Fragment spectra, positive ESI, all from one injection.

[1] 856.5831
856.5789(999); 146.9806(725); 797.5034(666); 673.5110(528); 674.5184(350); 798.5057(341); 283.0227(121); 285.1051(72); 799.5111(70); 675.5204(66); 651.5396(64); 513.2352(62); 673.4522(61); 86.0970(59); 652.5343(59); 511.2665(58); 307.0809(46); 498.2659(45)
Ion formula C48H84NNaO8P+; adduct and structure open. RT = 564 s

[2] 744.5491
184.0721(999) [C9H12O4+•]; 603.5347(320) [C39H71O4+]; 511.2662(142); 165.0449(91); 149.1288(82); 604.5552(77); 193.1291(75); 605.5595(73); 123.0332(73); 328.7652(70); 427.3091(67); 173.1146(66); 180.0390(66); 134.9938(65); 161.1176(65) [C8H17O3+]; 249.1664(65); 497.2570(64); 742.5322(64)
Ion formula C41H79NO8P+; adduct and structure open. A better scan would help confirm this. RT = 573 s

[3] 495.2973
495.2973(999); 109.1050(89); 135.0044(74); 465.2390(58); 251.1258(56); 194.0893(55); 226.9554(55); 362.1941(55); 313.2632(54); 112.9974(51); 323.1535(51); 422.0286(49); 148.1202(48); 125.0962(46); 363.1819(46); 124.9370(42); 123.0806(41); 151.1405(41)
Ion formula C29H45NaO3P+; adduct and structure open. This ion alone may not settle the call. RT = 573 s

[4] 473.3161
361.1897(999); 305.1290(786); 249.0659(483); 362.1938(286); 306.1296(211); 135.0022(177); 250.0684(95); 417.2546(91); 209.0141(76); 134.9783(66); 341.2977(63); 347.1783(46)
Tentative composition C29H46O3P+. This ion alone may not settle the call. RT = 575 s

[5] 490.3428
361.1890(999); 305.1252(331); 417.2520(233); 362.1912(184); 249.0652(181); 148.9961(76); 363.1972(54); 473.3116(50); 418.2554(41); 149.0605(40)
Tentative composition C29H49NO3P+. A better scan would help confirm this. Much of the strong signal is not assigned to this ion. RT = 575 s

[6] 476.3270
347.1768(999) [C20H28O3P+]; 291.1151(991) [C16H20O3P+]; 235.0527(488); 348.1815(271); 403.2384(195) [C24H36O3P+ (loss of C4H11N)]; 292.1223(160) [C16H21O3P+•]; 135.0048(153); 361.1917(70) [C21H30O3P+]; 236.0570(61); 349.1802(51); 159.0201(45) [C6H8O3P+]; 365.1818(41)
[M+NH4]+ of C28H43O3P; best candidate, uncertain: bis(2,4-ditert-butylphenyl) hydrogen phosphite, CC(C)(C)c1ccc(OP(O)Oc2ccc(C(C)(C)C)cc2C(C)(C)C)c(C(C)(C)C)c1. Likely class: Benzene and substituted derivatives. RT = 579 s.
Structure candidates for C28H43O3P [M+NH4]+, most likely first: bis(2,4-ditert-butylphenyl) hydrogen phosphite, CC(C)(C)c1ccc(OP(O)Oc2ccc(C(C)(C)C)cc2C(C)(C)C)c(C(C)(C)C)c1, p=55%; other, p=45%

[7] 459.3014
291.1158(999) [C16H20O3P+]; 235.0502(771); 347.1753(702) [C20H28O3P+]; 292.1179(131); 236.0591(112) [C12H13O3P+•]; 348.1796(106); 95.0480(102); 235.0029(76); 147.1167(61) [C11H15+]; 105.0663(55); 135.0000(48); 189.0502(46); 147.1003(45); 319.1883(43); 403.2420(43) [C24H36O3P+ (loss of C4H8)]; 205.1609(43)
Tentative composition C28H44O3P+. This ion alone may not settle the call. RT = 580 s

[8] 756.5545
184.0724(999) [C5H15NO4P+]; 756.5601(153) [C42H79NO8P+ (precursor)]; 133.0858(81); 185.0724(78); 573.4661(77); 175.1489(68) [C13H19+]; 146.9843(47) [C4H4O4P+]; 244.9773(46); 181.0864(46) [C10H13O3+]; 511.2668(46); 359.0402(43); 427.3108(43); 571.5198(43) [C35H72O3P+]; 243.0991(41) [C8H20O6P+]
Ion C42H79NO8P+, likely [M+H]+ of C42H78NO8P; structure open. A better scan would help confirm this. RT = 596 s

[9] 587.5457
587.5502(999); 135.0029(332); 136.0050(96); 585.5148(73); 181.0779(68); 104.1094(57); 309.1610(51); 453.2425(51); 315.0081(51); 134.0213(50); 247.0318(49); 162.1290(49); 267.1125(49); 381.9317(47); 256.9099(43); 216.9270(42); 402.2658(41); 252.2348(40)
Tentative composition C36H72N2NaO2+. This ion alone may not settle the call. RT = 600 s

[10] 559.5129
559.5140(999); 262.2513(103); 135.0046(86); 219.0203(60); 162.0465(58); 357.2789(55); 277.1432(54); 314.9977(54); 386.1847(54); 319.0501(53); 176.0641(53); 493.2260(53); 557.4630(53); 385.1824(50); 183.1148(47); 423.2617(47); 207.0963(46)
Tentative composition C34H68N2NaO2+. This ion alone may not settle the call. RT = 600 s

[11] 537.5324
282.2797(999) [C18H36NO+]; 283.2852(177); 299.3102(131); 300.3050(131); 284.2950(75) [C18H38NO+]; 256.2559(59); 200.9486(58); 241.1161(52); 257.2714(49); 226.9596(49); 222.1903(48); 109.1048(45); 177.0907(44); 201.9699(44); 237.1045(44); 195.1413(42); 281.2834(42) [C19H37O+]; 535.2984(42)
Ion C34H69N2O2+, likely [M+H]+ of C34H68N2O2; structure open. A better scan would help confirm this. RT = 600 s.
Structure candidates for C34H68N2O2 [M+H]+, most likely first: N-[2-(hexadecanoylamino)ethyl]hexadecanamide, CCCCCCCCCCCCCCCC(=O)NCCNC(=O)CCCCCCCCCCCCCCC, p=45%; other, p=55%

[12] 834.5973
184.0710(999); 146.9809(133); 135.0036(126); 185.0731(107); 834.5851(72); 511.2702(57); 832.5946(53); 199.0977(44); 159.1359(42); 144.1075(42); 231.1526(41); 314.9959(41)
Tentative composition C48H85NO8P+. A better scan would help confirm this. RT = 605 s

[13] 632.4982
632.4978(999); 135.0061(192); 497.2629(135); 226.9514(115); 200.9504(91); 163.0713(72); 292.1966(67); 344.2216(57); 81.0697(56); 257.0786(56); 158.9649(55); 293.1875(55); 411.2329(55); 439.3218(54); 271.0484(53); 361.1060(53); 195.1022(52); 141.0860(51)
Tentative composition C40H67NNaO3+. This ion alone may not settle the call. RT = 639 s

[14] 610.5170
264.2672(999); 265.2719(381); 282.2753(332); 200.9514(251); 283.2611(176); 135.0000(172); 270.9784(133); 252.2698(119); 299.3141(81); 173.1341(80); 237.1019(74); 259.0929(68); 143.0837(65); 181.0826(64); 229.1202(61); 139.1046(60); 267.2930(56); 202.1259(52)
Likely the lipid Cer 40:7;O2 (C40H67NO3, [M+H]+). RT = 639 s

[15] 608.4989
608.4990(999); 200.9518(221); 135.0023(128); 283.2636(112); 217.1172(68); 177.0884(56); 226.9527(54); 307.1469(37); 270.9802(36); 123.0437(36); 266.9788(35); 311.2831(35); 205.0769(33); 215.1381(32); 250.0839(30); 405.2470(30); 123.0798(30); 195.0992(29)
Ion formula C38H67NNaO3+; adduct and structure open. This ion alone may not settle the call. RT = 653 s

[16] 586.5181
264.2671(999) [C18H34N+]; 282.2818(118); 265.2683(106); 135.0011(82); 252.2668(73); 283.2802(52); 267.1299(48)
Likely the lipid Cer 38:5;O2 (C38H67NO3, [M+H]+). A better scan would help confirm this. RT = 653 s

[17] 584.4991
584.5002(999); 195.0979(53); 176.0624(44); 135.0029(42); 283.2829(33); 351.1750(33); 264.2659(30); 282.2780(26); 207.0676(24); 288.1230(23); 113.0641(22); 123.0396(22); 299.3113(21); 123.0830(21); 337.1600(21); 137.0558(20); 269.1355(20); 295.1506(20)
Ion formula C36H67NNaO3+; adduct and structure open. This ion alone may not settle the call. RT = 665 s

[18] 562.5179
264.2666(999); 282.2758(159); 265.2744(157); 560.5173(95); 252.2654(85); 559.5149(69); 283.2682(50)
Tentative composition C36H68NO3+. This spectrum alone may not be enough to confirm it. RT = 666 s

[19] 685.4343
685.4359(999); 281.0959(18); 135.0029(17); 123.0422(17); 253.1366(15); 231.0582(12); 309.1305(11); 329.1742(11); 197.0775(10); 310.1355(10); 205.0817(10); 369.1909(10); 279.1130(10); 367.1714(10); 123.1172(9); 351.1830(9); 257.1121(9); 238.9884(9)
Tentative composition C42H63NaO4P+. This ion alone may not settle the call. RT = 717 s

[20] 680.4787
551.3304(999) [C34H48O4P+]; 495.2665(957) [C30H40O4P+]; 607.3906(649) [C38H56O4P+ (loss of C4H11N)]; 552.3287(443); 496.2670(406); 608.3960(332) [C38H57O4P+•]; 663.4545(286) [C42H64O4P+ (loss of NH3)]; 439.2006(199) [C26H32O4P+]; 664.4557(162); 553.3358(97); 609.4007(86); 440.2081(58); 497.2697(52); 665.4670(46)
Likely Tris(2,4-di-tert-butylphenyl)phosphate, CC(C)(C)c1ccc(OP(=O)(Oc2ccc(C(C)(C)C)cc2C(C)(C)C)Oc2ccc(C(C)(C)C)cc2C(C)(C)C)c(C(C)(C)C)c1 (C42H63O4P, [M+NH4]+). RT = 722 s.
Structure candidates for C42H63O4P [M+NH4]+, most likely first: Tris(2,4-di-tert-butylphenyl)phosphate, CC(C)(C)c1ccc(OP(=O)(Oc2ccc(C(C)(C)C)cc2C(C)(C)C)Oc2ccc(C(C)(C)C)cc2C(C)(C)C)c(C(C)(C)C)c1, p=80%; other, p=20%

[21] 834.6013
184.0727(999) [C5H15NO4P+]; 834.6018(227) [C48H85NO8P+ (precursor)]; 146.9835(202) [C4H4O4P+]; 775.5237(133) [C45H76O8P+ (loss of C3H9N)]; 226.9509(80); 651.5240(69); 629.5049(55) [C40H70O3P+]; 135.0062(50); 832.5938(49); 511.2891(48); 185.0651(46); 652.5602(46); 296.9936(45); 270.9797(44); 357.1926(43); 776.5071(42); 140.0673(40)
Tentative composition C48H85NO8P+. Likely class: Glycerophospholipids. RT = 787 s

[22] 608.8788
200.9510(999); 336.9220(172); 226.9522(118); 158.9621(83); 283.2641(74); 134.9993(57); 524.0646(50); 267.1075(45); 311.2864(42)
Reads as inorganic or metal-containing ion. RT = 792 s

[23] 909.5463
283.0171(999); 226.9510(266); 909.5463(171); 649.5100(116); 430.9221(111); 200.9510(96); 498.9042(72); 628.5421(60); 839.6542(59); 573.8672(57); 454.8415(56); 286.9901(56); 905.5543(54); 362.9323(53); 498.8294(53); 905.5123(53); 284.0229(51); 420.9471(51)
Tentative composition C47H83NaO13P+. RT = 792 s

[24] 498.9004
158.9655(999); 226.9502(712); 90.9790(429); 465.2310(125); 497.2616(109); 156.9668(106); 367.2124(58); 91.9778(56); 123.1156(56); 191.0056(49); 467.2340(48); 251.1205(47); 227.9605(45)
Reads as salt cluster ion (C7H3O10F6Na6+). RT = 794 s

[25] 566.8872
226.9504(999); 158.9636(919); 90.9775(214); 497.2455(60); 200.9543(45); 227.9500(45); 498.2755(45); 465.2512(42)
Reads as inorganic or metal-containing ion. RT = 795 s

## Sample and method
Organism or sample type: Mus musculus
MS platform: maXis 4G
Preparation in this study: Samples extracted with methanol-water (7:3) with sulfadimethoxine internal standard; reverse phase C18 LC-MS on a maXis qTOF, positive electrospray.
Material: jejunum
Extract: methanol-water (7:3)
Treatment: glycocholic acid gavage
Study: Bile acids gavage experiment
Accession: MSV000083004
